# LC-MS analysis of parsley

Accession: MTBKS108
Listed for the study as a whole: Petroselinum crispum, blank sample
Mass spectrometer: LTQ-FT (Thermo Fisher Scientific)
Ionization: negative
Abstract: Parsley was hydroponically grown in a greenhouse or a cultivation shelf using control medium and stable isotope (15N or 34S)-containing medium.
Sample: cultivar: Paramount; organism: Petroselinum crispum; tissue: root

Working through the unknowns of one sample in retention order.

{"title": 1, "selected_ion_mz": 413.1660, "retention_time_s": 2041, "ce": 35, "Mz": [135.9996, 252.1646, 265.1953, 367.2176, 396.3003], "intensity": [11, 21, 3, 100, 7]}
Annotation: Best ion formula, uncertain: C16H29O12-. This scan alone may not settle the call. Much of the strong signal is not assigned to this ion.

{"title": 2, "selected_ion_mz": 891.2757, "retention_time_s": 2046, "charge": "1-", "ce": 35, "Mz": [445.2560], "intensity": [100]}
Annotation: Best ion formula, uncertain: C38H51O24-. This scan alone may not settle the call.

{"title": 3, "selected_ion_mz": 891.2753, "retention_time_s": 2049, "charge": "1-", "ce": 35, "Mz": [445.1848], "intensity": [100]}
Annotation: Best ion formula, uncertain: C38H51O24-. This scan alone may not settle the call.

{"title": 4, "selected_ion_mz": 891.2756, "retention_time_s": 2051, "charge": "1-", "ce": 35, "Mz": [445.2161], "intensity": [100], "label": ["C32H29O2-"]}
Annotation: Best ion formula, uncertain: C38H51O24-. This scan alone may not settle the call.

{"title": 5, "selected_ion_mz": 891.2755, "retention_time_s": 2052, "charge": "1-", "ce": 35, "Mz": [445.2173], "intensity": [100], "label": ["C32H29O2-"]}
Annotation: Best ion formula, uncertain: C38H51O24-. This scan alone may not settle the call.

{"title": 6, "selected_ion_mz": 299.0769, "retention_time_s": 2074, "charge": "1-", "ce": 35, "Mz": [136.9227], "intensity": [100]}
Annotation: Best ion formula, uncertain: C13H15O8-. Possibly formed in the source. Much of the strong signal is not assigned to this ion.

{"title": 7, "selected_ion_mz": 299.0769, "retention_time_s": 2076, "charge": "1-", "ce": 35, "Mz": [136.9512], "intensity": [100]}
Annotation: Best ion formula, uncertain: C13H15O8-. Possibly formed in the source. Much of the strong signal is not assigned to this ion.

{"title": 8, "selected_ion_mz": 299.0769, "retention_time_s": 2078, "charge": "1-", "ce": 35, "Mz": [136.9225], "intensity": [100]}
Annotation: Best ion formula, uncertain: C13H15O8-. Possibly formed in the source. Much of the strong signal is not assigned to this ion.
